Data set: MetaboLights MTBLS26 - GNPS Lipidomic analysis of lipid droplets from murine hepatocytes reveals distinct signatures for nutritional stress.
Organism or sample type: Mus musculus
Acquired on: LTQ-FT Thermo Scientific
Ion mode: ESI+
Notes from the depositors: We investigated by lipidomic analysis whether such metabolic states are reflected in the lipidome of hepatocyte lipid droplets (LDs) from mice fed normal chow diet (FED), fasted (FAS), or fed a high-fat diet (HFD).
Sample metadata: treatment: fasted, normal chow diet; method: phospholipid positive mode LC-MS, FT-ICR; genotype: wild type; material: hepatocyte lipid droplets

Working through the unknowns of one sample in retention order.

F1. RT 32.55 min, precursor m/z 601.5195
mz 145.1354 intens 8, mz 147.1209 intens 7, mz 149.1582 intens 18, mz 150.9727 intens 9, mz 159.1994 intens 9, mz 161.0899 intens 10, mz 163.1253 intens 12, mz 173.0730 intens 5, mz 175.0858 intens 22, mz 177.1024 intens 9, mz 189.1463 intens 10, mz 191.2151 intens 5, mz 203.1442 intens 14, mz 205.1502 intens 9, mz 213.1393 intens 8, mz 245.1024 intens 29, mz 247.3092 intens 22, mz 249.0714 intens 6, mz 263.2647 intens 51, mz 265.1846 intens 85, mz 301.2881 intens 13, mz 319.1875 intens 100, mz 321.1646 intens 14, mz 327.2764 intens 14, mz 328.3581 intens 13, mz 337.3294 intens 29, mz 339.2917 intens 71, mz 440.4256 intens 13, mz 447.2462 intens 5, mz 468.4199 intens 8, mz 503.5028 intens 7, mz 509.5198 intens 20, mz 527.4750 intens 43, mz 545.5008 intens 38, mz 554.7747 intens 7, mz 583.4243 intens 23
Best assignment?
Ion formula probably C39H69O4+.

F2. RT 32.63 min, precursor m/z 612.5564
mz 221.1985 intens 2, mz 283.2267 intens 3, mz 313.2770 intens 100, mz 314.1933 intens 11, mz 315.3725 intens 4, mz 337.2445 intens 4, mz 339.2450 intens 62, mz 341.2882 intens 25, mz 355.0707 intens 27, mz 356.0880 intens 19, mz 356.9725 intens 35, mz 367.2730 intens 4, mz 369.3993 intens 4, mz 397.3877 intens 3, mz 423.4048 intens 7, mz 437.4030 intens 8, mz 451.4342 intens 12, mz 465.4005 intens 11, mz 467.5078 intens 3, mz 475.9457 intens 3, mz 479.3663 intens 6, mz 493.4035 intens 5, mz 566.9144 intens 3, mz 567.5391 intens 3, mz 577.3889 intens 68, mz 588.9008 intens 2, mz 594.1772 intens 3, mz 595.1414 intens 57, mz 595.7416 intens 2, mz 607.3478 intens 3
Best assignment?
Ion formula probably C37H74NO5+. Some main peaks are unassigned, so the spectrum may be mixed.

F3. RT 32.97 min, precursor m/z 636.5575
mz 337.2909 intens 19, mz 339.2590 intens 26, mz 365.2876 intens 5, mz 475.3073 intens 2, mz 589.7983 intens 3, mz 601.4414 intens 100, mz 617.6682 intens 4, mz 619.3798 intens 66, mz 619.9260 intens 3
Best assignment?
Ion formula probably C39H74NO5+. This scan alone may not settle the call. Some main peaks are unassigned, so the spectrum may be mixed.

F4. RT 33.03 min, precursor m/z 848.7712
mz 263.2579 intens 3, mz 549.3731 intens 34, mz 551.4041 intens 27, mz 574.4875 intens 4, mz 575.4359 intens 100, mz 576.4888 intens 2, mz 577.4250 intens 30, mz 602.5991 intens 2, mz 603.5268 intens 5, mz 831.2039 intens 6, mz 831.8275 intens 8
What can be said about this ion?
Ion formula probably C53H102NO6+. This scan alone may not settle the call. Some main peaks are unassigned, so the spectrum may be mixed.

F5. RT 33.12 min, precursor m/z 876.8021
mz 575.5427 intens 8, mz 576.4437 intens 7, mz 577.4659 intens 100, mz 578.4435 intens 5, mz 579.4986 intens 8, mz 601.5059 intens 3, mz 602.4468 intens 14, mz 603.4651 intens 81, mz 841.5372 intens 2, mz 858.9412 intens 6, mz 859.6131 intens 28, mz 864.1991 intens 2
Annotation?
Ion formula probably C55H106NO6+. Some main peaks are unassigned, so the spectrum may be mixed.

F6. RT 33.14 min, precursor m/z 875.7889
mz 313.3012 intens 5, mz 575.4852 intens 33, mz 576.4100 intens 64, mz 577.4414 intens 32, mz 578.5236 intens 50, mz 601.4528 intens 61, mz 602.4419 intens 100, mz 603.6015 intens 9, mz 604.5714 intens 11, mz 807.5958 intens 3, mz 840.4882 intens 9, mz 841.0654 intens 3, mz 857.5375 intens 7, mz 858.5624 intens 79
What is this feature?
Ion formula probably C55H104NO6+. What was isolated is the M+1 isotope of that ion.

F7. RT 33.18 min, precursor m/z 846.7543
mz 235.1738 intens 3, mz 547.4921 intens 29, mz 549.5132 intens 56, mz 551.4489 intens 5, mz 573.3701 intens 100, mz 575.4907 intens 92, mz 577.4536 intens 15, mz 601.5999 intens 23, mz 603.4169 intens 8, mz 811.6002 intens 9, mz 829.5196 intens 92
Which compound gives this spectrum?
Ion formula probably C53H100NO6+. This scan alone may not settle the call. Some main peaks are unassigned, so the spectrum may be mixed.

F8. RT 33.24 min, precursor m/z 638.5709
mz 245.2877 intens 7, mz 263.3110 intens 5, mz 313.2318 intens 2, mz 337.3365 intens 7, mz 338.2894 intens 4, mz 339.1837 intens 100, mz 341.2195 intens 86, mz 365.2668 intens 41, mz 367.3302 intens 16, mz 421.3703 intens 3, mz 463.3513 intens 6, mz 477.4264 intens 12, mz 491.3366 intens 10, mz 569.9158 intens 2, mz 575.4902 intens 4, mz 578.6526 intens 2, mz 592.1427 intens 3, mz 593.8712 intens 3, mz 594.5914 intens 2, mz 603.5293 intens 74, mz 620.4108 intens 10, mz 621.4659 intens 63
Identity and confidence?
Ion formula probably C39H76NO5+.
